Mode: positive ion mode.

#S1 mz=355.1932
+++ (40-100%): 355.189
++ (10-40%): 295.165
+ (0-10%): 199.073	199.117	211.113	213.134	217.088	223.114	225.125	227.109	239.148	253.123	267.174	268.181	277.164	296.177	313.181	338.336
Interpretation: Mass differences fit C2H2O to 313.181. No formula scored well. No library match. It comes off at 9.2 min.

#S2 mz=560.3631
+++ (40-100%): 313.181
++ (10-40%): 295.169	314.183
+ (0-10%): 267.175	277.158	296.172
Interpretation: Ion formula probably C32H50NO7+. (p = 0.65). It comes off at 9.2 min.
Assigned peaks: 267.175 C19H23O+; 277.158 C20H21O+; 313.181 C20H25O3+

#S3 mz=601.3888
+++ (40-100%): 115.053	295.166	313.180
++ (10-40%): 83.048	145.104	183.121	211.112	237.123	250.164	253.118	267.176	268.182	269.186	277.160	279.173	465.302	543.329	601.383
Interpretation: No formula scored well. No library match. It comes off at 9.2 min.

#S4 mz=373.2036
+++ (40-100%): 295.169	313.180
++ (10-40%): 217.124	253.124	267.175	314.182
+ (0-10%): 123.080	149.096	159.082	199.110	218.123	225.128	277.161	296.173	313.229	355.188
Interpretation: Ion C22H29O5+, likely [M+H]+ of C22H28O5; structure open. (p = 0.71). It comes off at 9.2 min.
Assigned peaks: 123.080 C8H11O+; 149.096 C10H13O+; 159.082 C11H11O+; 199.110 C14H15O+; 217.124 C14H17O2+; 225.128 C16H17O+; 253.124 C17H17O2+; 267.175 C19H23O+; 277.161 C20H21O+ (C2H8O4 lost); 313.180 C20H25O3+ (C2H4O2 lost); 355.188 C22H27O4+ (H2O lost)

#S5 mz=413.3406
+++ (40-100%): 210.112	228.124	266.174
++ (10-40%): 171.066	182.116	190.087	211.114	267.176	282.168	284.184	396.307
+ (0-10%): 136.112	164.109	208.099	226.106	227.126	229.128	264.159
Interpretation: Ion C23H45N2O4+, likely [M+NH4]+ of C23H41NO4; structure open. (p = 0.79). It comes off at 9.2 min.
Assigned peaks: 136.112 C9H14N+; 171.066 C8H11O4+; 182.116 C10H16NO2+; 190.087 C11H12NO2+; 210.112 C11H16NO3+; 226.106 C11H16NO4+; 227.126 C12H19O4+; 228.124 C11H18NO4+; 284.184 C15H26NO4+; 396.307 C23H42NO4+ (NH3 lost)

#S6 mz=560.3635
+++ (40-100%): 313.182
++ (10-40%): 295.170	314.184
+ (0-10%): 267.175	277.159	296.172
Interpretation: Ion formula probably C32H50NO7+. Another ion of the same compound would help confirm this. (p = 0.78). It comes off at 9.2 min.
Assigned peaks: 267.175 C19H23O+; 277.159 C20H21O+; 313.182 C20H25O3+

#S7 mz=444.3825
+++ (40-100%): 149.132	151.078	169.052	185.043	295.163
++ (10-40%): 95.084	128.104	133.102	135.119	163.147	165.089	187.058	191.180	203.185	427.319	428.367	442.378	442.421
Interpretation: No formula scored well. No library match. It comes off at 9.2 min.

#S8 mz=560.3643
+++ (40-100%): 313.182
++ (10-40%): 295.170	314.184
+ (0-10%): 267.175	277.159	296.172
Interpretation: Ion formula probably C32H50NO7+. (p = 0.65). It comes off at 9.2 min.
Assigned peaks: 267.175 C19H23O+; 277.159 C20H21O+; 313.182 C20H25O3+

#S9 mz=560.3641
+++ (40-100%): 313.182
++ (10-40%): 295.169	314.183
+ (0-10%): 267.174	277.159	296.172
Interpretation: Ion formula probably C32H50NO7+. Another ion of the same compound would help confirm this. (p = 0.65). It comes off at 9.2 min.
Assigned peaks: 267.174 C19H23O+; 277.159 C20H21O+; 313.182 C20H25O3+

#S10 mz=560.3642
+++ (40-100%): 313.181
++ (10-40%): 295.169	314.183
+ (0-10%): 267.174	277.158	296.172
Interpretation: Ion formula probably C32H50NO7+. Another ion of the same compound would help confirm this. (p = 0.57). It comes off at 9.3 min.
Assigned peaks: 267.174 C19H23O+; 277.158 C20H21O+; 313.181 C20H25O3+

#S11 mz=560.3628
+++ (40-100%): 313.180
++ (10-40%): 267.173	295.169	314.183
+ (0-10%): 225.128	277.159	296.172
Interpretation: Ion formula probably C32H50NO7+. (p = 0.65). It comes off at 9.3 min.
Assigned peaks: 225.128 C16H17O+; 267.173 C19H23O+; 277.159 C20H21O+; 313.180 C20H25O3+

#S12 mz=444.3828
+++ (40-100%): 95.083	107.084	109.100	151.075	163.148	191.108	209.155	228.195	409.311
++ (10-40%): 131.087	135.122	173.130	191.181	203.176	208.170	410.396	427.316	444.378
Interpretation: Mass differences fit H2S to 410.396. No formula scored well. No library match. It comes off at 9.3 min.

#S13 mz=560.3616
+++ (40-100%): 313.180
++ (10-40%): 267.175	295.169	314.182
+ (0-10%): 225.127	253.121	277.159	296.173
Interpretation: Ion formula probably C32H50NO7+. (p = 0.65). It comes off at 9.3 min.
Assigned peaks: 225.127 C16H17O+; 253.121 C17H17O2+; 267.175 C19H23O+; 277.159 C20H21O+; 313.180 C20H25O3+

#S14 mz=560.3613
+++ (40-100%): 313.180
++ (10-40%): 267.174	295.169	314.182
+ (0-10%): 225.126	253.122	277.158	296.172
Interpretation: Ion formula probably C32H50NO7+. (p = 0.65). It comes off at 9.4 min.
Assigned peaks: 225.126 C16H17O+; 253.122 C17H17O2+; 267.174 C19H23O+; 277.158 C20H21O+; 313.180 C20H25O3+

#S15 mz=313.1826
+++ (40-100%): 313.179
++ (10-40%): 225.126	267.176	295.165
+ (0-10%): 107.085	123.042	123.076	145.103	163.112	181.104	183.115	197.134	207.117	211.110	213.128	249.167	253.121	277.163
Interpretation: Ion formula probably C20H25O3+. This scan alone may not settle the call. (p = 0.74). It comes off at 9.4 min.
Assigned peaks: 107.085 C8H11+; 163.112 C11H15O+; 183.115 C14H15+; 197.134 C15H17+; 207.117 C16H15+; 211.110 C15H15O+; 213.128 C15H17O+; 225.126 C16H17O+ (C4H8O2 lost); 253.121 C17H17O2+ (C3H8O lost); 267.176 C19H23O+ (CH2O2 lost); 313.179 C20H25O3+ precursor

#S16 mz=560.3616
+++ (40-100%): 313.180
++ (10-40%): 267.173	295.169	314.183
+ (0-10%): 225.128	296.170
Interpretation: Candidate ion formulas, none certain: C32H50NO7+ (score 0.16, explains 97%). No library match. It comes off at 9.4 min.

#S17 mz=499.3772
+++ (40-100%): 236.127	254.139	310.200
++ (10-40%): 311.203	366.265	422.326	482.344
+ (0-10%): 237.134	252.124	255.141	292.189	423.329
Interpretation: Ion formula probably C32H51O4+. Another ion of the same compound would help confirm this. Some main peaks are unassigned, so the spectrum may be mixed. It comes off at 9.5 min.

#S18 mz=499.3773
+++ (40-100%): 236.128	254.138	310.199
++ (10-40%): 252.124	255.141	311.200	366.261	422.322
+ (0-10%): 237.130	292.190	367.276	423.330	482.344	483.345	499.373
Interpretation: Ion formula probably C32H51O4+. Another ion of the same compound would help confirm this. Some main peaks are unassigned, so the spectrum may be mixed. It comes off at 9.5 min.

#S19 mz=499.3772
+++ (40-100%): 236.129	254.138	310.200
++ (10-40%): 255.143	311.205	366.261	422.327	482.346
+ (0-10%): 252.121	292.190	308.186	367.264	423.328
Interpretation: Ion formula probably C32H51O4+. Another ion of the same compound would help confirm this. Some main peaks are unassigned, so the spectrum may be mixed. It comes off at 9.5 min.

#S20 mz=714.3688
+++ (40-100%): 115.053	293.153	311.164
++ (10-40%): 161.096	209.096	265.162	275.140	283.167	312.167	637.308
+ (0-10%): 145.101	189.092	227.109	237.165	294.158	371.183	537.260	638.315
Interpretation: Ion C42H52NO9+, likely [M+NH4]+ of C42H48O9; structure open. (p = 0.83). It comes off at 9.5 min.
Assigned peaks: 115.053 C9H7+; 145.101 C11H13+; 161.096 C11H13O+; 189.092 C12H13O2+; 209.096 C15H13O+; 227.109 C15H15O2+; 237.165 C18H21+; 265.162 C12H25O6+; 275.140 C20H19O+; 283.167 C19H23O2+; 293.153 C20H21O2+; 311.164 C20H23O3+; 537.260 C35H37O5+; 637.308 C40H45O7+ (C2H7NO2 lost); 638.315 C39H44NO7+ (C3H8O2 lost)

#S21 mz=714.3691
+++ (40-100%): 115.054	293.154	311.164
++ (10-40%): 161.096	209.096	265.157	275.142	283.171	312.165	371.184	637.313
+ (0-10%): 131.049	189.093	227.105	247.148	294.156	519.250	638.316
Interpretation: Ion C42H52NO9+, likely [M+NH4]+ of C42H48O9; structure open. (p = 0.83). It comes off at 9.5 min.
Assigned peaks: 115.054 C9H7+; 131.049 C9H7O+; 161.096 C11H13O+; 189.093 C12H13O2+; 209.096 C15H13O+; 227.105 C15H15O2+; 247.148 C19H19+; 265.157 C19H21O+; 275.142 C20H19O+; 283.171 C19H23O2+; 293.154 C20H21O2+; 311.164 C20H23O3+; 371.184 C22H27O5+; 519.250 C35H35O4+; 637.313 C40H45O7+ (C2H7NO2 lost)

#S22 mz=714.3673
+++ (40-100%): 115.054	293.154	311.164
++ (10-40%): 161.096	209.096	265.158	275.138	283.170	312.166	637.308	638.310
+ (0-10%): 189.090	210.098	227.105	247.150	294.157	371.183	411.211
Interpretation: Ion C42H52NO9+, likely [M+NH4]+ of C42H48O9; structure open. (p = 0.84). It comes off at 9.5 min.
Assigned peaks: 115.054 C9H7+; 161.096 C11H13O+; 189.090 C12H13O2+; 209.096 C15H13O+; 227.105 C15H15O2+; 247.150 C19H19+; 265.158 C19H21O+; 283.170 C19H23O2+; 293.154 C20H21O2+; 311.164 C20H23O3+; 411.211 C25H31O5+; 637.308 C40H45O7+ (C2H7NO2 lost)

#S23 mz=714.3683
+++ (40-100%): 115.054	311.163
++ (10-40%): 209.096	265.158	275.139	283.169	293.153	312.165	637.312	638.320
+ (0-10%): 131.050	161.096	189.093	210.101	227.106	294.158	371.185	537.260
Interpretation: Ion C42H52NO9+, likely [M+NH4]+ of C42H48O9; structure open. (p = 0.84). It comes off at 9.5 min.
Assigned peaks: 115.054 C9H7+; 131.050 C9H7O+; 161.096 C11H13O+; 189.093 C12H13O2+; 209.096 C15H13O+; 227.106 C15H15O2+; 265.158 C19H21O+; 275.139 C20H19O+; 283.169 C19H23O2+; 293.153 C20H21O2+; 311.163 C20H23O3+; 371.185 C22H27O5+; 537.260 C35H37O5+; 637.312 C40H45O7+ (C2H7NO2 lost)

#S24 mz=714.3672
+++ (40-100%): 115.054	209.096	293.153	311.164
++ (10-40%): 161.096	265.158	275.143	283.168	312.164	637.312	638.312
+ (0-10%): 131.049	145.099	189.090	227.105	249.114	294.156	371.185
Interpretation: Ion C42H52NO9+, likely [M+NH4]+ of C42H48O9; structure open. (p = 0.84). It comes off at 9.6 min.
Assigned peaks: 115.054 C9H7+; 131.049 C9H7O+; 145.099 C11H13+; 161.096 C11H13O+; 189.090 C12H13O2+; 209.096 C15H13O+; 227.105 C15H15O2+; 265.158 C19H21O+; 275.143 C20H19O+; 283.168 C19H23O2+; 293.153 C20H21O2+; 311.164 C20H23O3+; 371.185 C22H27O5+; 637.312 C40H45O7+ (C2H7NO2 lost); 638.312 C39H44NO7+ (C3H8O2 lost)

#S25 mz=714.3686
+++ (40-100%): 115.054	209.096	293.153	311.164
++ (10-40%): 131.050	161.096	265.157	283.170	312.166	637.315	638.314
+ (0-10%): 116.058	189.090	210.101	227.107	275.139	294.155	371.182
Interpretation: Ion C42H52NO9+, likely [M+NH4]+ of C42H48O9; structure open. (p = 0.84). It comes off at 9.6 min.
Assigned peaks: 115.054 C9H7+; 131.050 C9H7O+; 161.096 C11H13O+; 189.090 C12H13O2+; 209.096 C15H13O+; 227.107 C15H15O2+; 265.157 C19H21O+; 283.170 C19H23O2+; 293.153 C20H21O2+; 311.164 C20H23O3+; 637.315 C40H45O7+ (C2H7NO2 lost); 638.314 C39H44NO7+ (C3H8O2 lost)

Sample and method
Organism or sample type: Euphorbia abdelkuri
Instrument: Maxis II q-TOF
Preparation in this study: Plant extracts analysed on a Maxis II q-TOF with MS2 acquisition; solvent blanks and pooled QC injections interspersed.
Study: Various plant parts
Keywords: Euphorbia, LC-MS
Accession: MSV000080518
